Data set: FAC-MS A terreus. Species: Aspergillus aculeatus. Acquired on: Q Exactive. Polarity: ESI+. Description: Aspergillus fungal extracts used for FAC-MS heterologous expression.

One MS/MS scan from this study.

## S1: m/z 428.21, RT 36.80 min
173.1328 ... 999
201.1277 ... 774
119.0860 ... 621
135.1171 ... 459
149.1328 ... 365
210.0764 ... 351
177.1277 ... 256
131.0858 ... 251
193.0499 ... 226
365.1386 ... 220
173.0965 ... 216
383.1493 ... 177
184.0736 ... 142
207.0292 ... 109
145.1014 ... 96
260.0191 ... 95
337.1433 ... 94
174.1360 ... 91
Fragments with one fitting formula: 149.1328 C11H17+, 145.1014 C11H13+, 131.0858 C10H11+, 119.0860 C9H11+.
